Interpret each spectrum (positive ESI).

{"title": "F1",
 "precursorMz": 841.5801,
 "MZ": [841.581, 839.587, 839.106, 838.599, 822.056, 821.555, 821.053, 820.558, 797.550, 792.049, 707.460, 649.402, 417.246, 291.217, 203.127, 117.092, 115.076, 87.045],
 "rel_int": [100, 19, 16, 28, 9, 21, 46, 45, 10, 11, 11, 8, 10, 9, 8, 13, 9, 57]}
Low-mass fragments fit 115.076 C6H11O2+, 87.045 C4H7O2+. Eluted at 552 s.

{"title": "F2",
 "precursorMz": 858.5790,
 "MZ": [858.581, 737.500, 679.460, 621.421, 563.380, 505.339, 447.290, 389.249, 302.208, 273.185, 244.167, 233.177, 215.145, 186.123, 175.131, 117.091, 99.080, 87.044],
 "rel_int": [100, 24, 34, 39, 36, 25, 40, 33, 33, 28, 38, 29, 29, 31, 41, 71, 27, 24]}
Low-mass fragments fit 117.091 C6H13O2+, 87.044 C4H7O2+. Eluted at 552 s.

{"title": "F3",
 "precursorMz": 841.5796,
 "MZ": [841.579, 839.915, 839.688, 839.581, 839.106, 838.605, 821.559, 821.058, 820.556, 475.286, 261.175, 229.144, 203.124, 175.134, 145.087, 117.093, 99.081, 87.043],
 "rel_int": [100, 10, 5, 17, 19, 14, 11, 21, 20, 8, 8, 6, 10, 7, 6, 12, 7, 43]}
Low-mass fragments fit 99.081 C6H11O+, 87.043 C4H7O2+. Eluted at 553 s.

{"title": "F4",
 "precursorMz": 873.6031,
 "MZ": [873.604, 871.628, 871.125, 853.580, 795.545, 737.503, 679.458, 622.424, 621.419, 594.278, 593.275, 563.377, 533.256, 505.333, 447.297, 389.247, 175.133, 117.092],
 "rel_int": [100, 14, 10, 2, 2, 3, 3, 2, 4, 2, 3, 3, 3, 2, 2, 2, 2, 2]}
No annotation. Eluted at 553 s.

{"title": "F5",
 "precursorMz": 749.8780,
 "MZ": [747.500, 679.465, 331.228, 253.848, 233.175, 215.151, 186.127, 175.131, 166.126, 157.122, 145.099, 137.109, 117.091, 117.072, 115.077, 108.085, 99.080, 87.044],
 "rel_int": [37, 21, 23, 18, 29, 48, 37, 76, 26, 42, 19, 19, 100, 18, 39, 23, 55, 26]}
Low-mass fragments fit 87.044 C4H7O2+. Eluted at 553 s.

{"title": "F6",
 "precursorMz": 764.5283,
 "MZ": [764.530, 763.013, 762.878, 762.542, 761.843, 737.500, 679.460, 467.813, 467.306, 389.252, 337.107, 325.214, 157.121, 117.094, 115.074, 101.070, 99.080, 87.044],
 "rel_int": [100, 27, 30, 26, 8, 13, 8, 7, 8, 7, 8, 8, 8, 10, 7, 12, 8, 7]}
Low-mass fragments fit 87.044 C4H7O2+. Eluted at 554 s.

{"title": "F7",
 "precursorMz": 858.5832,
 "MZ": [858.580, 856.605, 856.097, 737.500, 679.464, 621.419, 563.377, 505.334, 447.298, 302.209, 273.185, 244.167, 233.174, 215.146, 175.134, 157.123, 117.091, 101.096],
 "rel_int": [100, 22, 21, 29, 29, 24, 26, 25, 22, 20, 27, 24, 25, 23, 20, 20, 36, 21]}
Low-mass fragments fit 117.091 C6H13O2+, 101.096 C6H13O+. Eluted at 554 s.

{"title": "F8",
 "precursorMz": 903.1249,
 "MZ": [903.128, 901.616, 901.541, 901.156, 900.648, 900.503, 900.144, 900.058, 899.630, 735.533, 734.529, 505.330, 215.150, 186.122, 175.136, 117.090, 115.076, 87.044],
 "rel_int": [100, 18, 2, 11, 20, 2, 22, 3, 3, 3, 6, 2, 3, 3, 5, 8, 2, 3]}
Low-mass fragments fit 115.076 C6H11O2+, 87.044 C4H7O2+. Eluted at 556 s.

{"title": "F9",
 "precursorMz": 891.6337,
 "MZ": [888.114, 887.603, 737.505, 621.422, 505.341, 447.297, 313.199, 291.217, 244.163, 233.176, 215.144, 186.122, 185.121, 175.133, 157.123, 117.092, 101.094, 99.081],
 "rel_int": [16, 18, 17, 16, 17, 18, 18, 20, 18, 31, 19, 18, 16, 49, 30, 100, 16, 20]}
Low-mass fragments fit 117.092 C6H13O2+, 99.081 C6H11O+. Eluted at 557 s.

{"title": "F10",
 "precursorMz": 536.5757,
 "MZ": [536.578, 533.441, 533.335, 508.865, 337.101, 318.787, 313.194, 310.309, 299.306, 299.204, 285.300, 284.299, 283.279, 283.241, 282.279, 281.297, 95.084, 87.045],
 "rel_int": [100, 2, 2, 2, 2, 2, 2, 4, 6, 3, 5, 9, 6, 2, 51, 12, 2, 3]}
Best ion formula, uncertain: C36H74NO+. This scan alone may not settle the call. Estimated probability 0.81. Eluted at 557 s.
Fragment ions: m/z 282.279 C18H36NO+; m/z 310.309 C20H40NO+; m/z 536.578 C36H74NO+ precursor

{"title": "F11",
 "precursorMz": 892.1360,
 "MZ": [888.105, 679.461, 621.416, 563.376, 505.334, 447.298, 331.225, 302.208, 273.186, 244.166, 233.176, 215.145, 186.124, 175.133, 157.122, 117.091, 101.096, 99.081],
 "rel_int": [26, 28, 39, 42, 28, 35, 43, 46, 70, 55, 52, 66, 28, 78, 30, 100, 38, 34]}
Low-mass fragments fit 99.081 C6H11O+. Eluted at 558 s.

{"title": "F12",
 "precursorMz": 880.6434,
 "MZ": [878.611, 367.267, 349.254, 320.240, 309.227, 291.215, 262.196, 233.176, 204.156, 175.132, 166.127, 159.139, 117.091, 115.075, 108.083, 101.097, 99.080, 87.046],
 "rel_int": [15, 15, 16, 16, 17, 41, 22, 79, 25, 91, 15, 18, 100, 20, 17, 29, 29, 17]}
Low-mass fragments fit 117.091 C6H13O2+. Eluted at 559 s.

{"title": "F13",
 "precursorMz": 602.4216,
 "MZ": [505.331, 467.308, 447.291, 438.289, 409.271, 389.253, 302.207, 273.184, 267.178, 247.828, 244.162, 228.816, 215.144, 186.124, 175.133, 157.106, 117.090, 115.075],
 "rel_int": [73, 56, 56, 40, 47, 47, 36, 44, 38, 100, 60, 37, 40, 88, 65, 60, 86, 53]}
Low-mass fragments fit 115.075 C6H11O2+. Eluted at 559 s.

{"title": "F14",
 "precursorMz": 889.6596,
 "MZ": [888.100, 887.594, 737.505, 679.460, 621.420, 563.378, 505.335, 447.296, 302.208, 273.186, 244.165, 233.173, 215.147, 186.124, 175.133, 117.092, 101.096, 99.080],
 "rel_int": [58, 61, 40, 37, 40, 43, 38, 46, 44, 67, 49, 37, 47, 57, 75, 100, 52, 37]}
Low-mass fragments fit 117.092 C6H13O2+, 101.096 C6H13O+, 99.080 C6H11O+. Eluted at 560 s.

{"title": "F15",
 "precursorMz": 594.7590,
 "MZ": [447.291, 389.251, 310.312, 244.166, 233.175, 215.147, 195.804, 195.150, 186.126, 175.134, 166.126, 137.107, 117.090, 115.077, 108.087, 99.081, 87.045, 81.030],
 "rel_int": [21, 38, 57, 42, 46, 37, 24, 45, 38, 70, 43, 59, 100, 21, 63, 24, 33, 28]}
Low-mass fragments fit 137.107 C8H13N2+, 87.045 C4H7O2+. Eluted at 560 s.

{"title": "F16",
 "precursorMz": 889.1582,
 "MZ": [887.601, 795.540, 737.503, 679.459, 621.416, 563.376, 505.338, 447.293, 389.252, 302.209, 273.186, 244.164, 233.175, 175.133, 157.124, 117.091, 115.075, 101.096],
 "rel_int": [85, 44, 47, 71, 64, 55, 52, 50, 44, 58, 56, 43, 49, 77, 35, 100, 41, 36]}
Low-mass fragments fit 101.096 C6H13O+. Eluted at 561 s.

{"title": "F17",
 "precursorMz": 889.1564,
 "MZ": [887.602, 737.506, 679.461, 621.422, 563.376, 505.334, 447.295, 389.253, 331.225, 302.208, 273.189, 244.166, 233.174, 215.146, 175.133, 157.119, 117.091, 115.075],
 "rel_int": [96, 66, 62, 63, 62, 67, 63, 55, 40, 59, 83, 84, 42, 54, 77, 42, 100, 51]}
Low-mass fragments fit 117.091 C6H13O2+. Eluted at 561 s.

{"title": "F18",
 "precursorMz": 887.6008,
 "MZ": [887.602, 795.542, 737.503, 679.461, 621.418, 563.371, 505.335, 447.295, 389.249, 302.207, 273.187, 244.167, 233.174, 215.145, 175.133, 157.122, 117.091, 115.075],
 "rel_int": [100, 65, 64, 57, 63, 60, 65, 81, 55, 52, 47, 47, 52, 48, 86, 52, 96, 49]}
Low-mass fragments fit 117.091 C6H13O2+, 115.075 C6H11O2+. Eluted at 561 s.

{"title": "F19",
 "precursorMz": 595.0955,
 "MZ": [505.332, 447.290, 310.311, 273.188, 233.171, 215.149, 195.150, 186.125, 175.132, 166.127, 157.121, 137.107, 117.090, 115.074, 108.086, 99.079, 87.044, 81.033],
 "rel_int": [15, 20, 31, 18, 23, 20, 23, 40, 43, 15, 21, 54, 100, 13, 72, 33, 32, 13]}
Low-mass fragments fit 137.107 C8H13N2+, 87.044 C4H7O2+. Eluted at 562 s.

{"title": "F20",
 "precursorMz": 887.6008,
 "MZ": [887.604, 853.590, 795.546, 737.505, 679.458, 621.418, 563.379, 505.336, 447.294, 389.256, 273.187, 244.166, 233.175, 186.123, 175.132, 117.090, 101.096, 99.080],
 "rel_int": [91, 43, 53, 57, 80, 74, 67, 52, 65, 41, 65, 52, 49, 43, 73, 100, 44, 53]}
Low-mass fragments fit 99.080 C6H11O+. Eluted at 563 s.

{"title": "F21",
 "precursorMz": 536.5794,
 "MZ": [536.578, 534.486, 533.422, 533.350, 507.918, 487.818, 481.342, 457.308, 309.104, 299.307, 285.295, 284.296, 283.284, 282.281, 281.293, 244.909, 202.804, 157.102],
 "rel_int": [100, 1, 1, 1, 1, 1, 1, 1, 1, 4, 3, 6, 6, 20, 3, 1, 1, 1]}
Best ion formula, uncertain: C36H74NO+. This scan alone may not settle the call. Eluted at 563 s.

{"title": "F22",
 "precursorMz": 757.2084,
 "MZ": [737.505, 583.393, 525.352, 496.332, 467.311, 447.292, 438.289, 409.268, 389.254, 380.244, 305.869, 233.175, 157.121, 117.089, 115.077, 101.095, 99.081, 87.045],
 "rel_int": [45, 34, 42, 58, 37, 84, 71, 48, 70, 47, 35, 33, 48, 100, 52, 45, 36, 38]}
Low-mass fragments fit 99.081 C6H11O+, 87.045 C4H7O2+. Eluted at 564 s.

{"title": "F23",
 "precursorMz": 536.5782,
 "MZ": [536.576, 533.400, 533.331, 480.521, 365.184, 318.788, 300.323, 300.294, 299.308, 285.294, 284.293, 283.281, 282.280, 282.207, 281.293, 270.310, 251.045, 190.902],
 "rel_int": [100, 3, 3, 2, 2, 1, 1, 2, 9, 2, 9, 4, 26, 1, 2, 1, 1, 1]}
Best ion formula, uncertain: C36H74NO+. This scan alone may not settle the call. Eluted at 565 s.

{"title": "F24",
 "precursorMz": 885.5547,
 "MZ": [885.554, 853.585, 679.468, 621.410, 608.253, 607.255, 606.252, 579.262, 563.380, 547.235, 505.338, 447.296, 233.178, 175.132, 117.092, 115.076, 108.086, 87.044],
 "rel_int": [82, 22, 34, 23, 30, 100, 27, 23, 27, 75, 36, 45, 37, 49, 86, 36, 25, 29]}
C55H73N4O6+; most likely C55H72N4O6 as [M+H]+. No structure assigned. Class: Tetrapyrroles and derivatives. Estimated probability 0.73. Eluted at 566 s.
Chance of each structure for C55H72N4O6 [M+H]+: C=CC1=C(C)C2=NC1=CC1=NC(=C(CC)C1=CO)C=c1[nH]c3c(c1C)C(=O)C(C(=O)OC)C=3C1=NC(=C2)C(C)C1CCC(=O)OCC=C(C)CCCC(C)CCCC(C)CCCC(C)C: 0.16; C=CC1=C(C)C2=NC1=CC1=NC(=CC3=NC4=C(C5=NC(=C2)C(C)C5CCC(=O)OCC=C(C)CCCC(C)CCCC(C)CCCC(C)C)C(O)(C(=O)OC)C(=O)C4=C3C)C(CC)=C1C: 0.07; C=CC1=C2C=C3N=C(C=c4[nH]c5c(c4C)C(=O)C(C(=O)OC)C=5C4=NC(=CC(=N2)C1=CO)C(C)C4CCC(=O)OCC=C(C)CCCC(C)CCCC(C)CCCC(C)C)C(CC)=C3C: 0.03; not listed: 0.74
Fragment ions: m/z 87.044 C4H7O2+; m/z 115.076 C6H11O2+; m/z 233.178 C15H23NO+•; m/z 447.296 C24H39N4O4+; m/z 505.338 C27H45N4O5+; m/z 547.235 C33H31N4O4+; m/z 563.380 C30H51N4O6+; m/z 579.262 C34H35N4O5+; m/z 607.255 C35H35N4O6+; m/z 621.410 C46H53O+; m/z 885.554 C55H73N4O6+ precursor

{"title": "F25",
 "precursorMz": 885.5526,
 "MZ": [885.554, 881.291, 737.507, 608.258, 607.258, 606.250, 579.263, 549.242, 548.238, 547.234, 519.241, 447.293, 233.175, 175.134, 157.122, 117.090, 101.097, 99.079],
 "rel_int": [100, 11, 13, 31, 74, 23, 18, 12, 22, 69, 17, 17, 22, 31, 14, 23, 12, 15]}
C55H73N4O6+; most likely C55H72N4O6 as [M+H]+. No structure assigned. Class: Tetrapyrroles and derivatives. This scan alone may not settle the call. Estimated probability 0.75. Eluted at 567 s.
Chance of each structure for C55H72N4O6 [M+H]+: Pheophytin-b, C=Cc1c(C)c2cc3nc(c4c5[nH]c(cc6nc(cc1[nH]2)C(C=O)=C6CC)c(C)c5C(=O)C4C(=O)OC)C(CCC(=O)OCC=C(C)CCCC(C)CCCC(C)CCCC(C)C)C3C: 0.17; C=CC1=C(C)c2cc3[nH]c(c4c5nc(cc6[nH]c(cc1n2)c(C=O)c6CC)C(C)=C5C(=O)C4C(=O)OC)C(CCC(=O)OCC=C(C)CCCC(C)CCCC(C)CCCC(C)C)C3C: 0.09; CCC1=C(C)c2cc3[nH]c(cc4nc(c5c6[nH]c(cc1n2)c(C)c6C(O)=C5C(=O)OC)C(CCC(=O)OCC=C(C)CCCC(C)CCCC(C)CCCC(C)C)=C4C)c(C)c3C(C)=O: 0.03; not listed: 0.71
Fragment ions: m/z 101.097 C6H13O+; m/z 157.122 C9H17O2+; m/z 175.134 C9H19O3+; m/z 447.293 C33H37N+•; m/z 519.241 C34H33NO4+•; m/z 547.234 C33H31N4O4+; m/z 579.263 C36H37NO6+•; m/z 606.250 C35H34N4O6+•; m/z 737.507 C51H65N2O2+; m/z 885.554 C55H73N4O6+ precursor

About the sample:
Species: Homo sapiens
Instrument: maXis
Preparation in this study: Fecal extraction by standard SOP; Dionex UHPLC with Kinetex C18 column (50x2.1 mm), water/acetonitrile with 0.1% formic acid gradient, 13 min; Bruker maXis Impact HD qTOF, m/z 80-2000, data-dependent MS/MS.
Material: feces
Dataset: Danone fermentation study
Tags: fecal, fermentation, fermented foods
